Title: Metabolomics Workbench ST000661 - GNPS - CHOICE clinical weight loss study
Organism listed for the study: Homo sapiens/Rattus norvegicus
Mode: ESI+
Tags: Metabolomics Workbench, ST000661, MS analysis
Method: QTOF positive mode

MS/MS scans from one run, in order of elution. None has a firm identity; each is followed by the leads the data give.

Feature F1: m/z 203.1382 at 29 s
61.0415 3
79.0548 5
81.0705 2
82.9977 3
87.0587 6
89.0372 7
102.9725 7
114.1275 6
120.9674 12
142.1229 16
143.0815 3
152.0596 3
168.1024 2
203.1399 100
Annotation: The ion is C9H19N2O3+.

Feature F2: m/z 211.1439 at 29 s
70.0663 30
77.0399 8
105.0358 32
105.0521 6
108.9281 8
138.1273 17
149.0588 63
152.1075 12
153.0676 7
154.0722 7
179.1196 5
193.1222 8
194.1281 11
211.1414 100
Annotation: Low-mass fragments fit 152.1075 C9H14NO+, 138.1273 C9H16N+.

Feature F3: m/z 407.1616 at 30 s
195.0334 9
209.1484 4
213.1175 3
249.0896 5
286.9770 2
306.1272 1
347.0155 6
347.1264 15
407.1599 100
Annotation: Best ion formula, uncertain: C23H28KO4+. Another ion of the same compound would help confirm this.

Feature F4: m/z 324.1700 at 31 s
181.0601 11
195.0364 11
209.1075 15 C14H13N2+
216.1001 20
223.1218 12 C15H15N2+
251.1189 100 C16H15N2O+ (C3H7NO lost)
252.1233 7
279.1101 16
282.1845 13
289.2097 8
306.1482 11
307.1498 8
307.2154 28
324.1701 97 C19H22N3O2+ (precursor)
Annotation: Best ion formula, uncertain: C19H22N3O2+.

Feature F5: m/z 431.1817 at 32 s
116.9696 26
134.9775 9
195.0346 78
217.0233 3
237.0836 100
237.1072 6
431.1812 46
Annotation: Formula candidates: C17H32N2NaO7S+ (84% of fragment height).

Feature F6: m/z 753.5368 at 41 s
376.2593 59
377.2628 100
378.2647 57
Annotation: Formula candidates: C38H78N2O10P+ (100% of fragment height).

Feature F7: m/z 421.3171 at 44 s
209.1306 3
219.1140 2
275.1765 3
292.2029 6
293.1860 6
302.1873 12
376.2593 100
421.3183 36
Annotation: Losses from the precursor: C2H7N to 376.2593. Formula candidates: C23H41N4O3+ (83% of fragment height). If right, neutral C23H40N4O3, [M+H]+. Under C23H41N4O3+: fragment formulas: 376.2593 C21H34N3O3+, 293.1860 C16H25N2O3+, 292.2029 C16H26N3O2+.

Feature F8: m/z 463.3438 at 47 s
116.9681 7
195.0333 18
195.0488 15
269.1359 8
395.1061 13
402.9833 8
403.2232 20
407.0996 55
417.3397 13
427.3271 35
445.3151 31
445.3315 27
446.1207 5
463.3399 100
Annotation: Best ion formula, uncertain: C28H47O5+. A better scan would help confirm this.

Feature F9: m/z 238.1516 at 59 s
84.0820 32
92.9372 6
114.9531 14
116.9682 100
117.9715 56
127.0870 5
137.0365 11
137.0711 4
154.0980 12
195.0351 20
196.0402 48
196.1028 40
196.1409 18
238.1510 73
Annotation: Losses from the precursor: C2H2O to 196.1409. Low-mass fragments fit 127.0870 C6H11N2O+.

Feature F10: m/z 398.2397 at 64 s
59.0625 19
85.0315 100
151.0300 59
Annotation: Best ion formula, uncertain: C21H33N3NaO3+. Another ion of the same compound would help confirm this.

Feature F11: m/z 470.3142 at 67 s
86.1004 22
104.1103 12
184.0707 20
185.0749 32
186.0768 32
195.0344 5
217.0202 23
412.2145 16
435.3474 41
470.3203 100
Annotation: The ion is C22H47NO7P+. The selected precursor is its M+2 isotope peak.

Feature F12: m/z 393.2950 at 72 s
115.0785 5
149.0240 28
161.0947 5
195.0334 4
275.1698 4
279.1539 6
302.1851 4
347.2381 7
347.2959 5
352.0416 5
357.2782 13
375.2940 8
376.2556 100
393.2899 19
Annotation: Formula candidates: C19H41N2O6+ (43% of fragment height).

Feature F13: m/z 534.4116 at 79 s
209.1372 7
287.1992 32 C19H27O2+
335.3044 26
474.0409 41
475.2472 31
499.3661 21
499.3805 100 C32H51O4+ (H2O + NH3 lost)
516.3947 11
Annotation: Best ion formula, uncertain: C32H56NO5+. A better scan would help confirm this.

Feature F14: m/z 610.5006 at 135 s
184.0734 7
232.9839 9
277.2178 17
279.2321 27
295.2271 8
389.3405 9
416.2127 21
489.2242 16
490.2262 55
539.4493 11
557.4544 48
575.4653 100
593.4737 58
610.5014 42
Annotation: Losses from the precursor: NH3 to 593.4737, H2O + NH3 to 575.4653.

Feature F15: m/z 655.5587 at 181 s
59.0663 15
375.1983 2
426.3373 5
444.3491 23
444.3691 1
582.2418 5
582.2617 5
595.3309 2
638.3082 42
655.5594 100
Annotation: Best ion formula, uncertain: C38H75N2O6+. Another ion of the same compound would help confirm this.

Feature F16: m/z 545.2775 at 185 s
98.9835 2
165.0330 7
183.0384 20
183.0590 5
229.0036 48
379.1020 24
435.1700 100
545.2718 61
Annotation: Unknown.

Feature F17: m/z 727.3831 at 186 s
59.0634 3
184.0767 6 C12H10NO+
667.3362 22 C44H46FN3S+•
668.4007 22 C45H51FN3O+ (CHNS lost)
727.3857 100 C46H52FN4OS+ (precursor)
Annotation: Best ion formula, uncertain: C46H52FN4OS+.

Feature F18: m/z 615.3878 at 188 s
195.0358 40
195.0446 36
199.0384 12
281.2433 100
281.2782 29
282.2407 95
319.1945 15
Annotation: Best ion formula, uncertain: C34H56NaO8+. Another ion of the same compound would help confirm this.

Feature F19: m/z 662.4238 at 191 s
161.1330 38 C12H17+
201.1234 6
255.1430 7 C10H23O7+
263.2348 4
319.1782 5
347.1531 18 C22H21NO3+•
357.2349 10
385.2364 9 C24H33O4+
403.2392 22
421.2556 40
451.3566 12 C31H47O2+
627.3890 100 C37H55O8+ (H2O + NH3 lost)
662.4222 77 C37H60NO9+ (precursor)
Annotation: Best ion formula, uncertain: C37H60NO9+.

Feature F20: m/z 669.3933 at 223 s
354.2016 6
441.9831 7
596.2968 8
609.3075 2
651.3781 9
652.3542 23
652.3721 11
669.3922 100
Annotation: Best ion formula, uncertain: C34H57N2O11+.

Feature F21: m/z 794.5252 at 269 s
184.0721 4 C9H12O4+•
304.0237 1
513.4307 1
600.3556 1
600.4593 4
600.4772 1
611.4640 25
695.5026 1
696.5121 5
733.1538 2
734.4479 1
734.4938 1
735.4548 29 C39H69NaO9P+ (C3H9N lost)
794.5270 100 C42H78NNaO9P+ (precursor)
Annotation: Probably PC 34:3;O, C42H78NO9P, as [M+Na]+.

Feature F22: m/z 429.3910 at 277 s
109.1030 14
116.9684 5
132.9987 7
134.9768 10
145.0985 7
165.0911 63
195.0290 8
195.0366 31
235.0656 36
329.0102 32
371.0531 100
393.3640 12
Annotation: Best ion formula, uncertain: C26H53O4+. A better scan would help confirm this.

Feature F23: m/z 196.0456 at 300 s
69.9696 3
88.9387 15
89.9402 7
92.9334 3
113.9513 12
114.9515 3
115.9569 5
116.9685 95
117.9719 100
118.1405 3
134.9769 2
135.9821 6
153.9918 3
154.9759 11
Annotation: Likely inorganic or metal-containing ion.

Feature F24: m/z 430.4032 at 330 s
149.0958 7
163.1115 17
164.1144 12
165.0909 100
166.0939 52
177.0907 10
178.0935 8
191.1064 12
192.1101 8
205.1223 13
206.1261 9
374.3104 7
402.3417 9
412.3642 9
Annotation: Best ion formula, uncertain: C29H52NO+.

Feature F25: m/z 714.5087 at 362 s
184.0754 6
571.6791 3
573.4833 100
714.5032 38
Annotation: Best ion formula, uncertain: C39H73NO8P+. A better scan would help confirm this.

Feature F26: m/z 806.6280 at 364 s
86.0992 5
125.0007 12 C2H6O4P+
166.0631 3
184.0737 100 C5H15NO4P+
184.8564 9
184.9661 4
185.0729 6
185.1709 3
478.3282 2
496.3385 6 C24H51NO7P+
550.3267 3
623.5005 3
804.0106 20
Annotation: Best ion formula, uncertain: C44H89NO9P+.

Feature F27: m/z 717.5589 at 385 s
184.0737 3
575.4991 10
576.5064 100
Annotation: Best ion formula, uncertain: C40H79NO7P+. The selected precursor is its M+1 isotope peak.

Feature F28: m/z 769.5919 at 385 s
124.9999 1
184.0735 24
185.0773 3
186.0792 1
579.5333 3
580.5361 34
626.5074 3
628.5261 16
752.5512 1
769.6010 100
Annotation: Tentatively the lipid PC O-36:4 (C44H82NO7P, [M+H]+). The selected precursor is its M+1 isotope peak.

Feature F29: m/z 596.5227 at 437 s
121.1021 2
263.2341 6
281.0581 10
297.2472 8
299.2546 41
311.2573 34 C19H35O3+
325.2824 26
337.2763 29
561.4866 100 C36H65O4+ (H2O + NH3 lost)
561.5276 4
596.5262 32 C36H70NO5+ (precursor)
Annotation: Best ion formula, uncertain: C36H70NO5+.
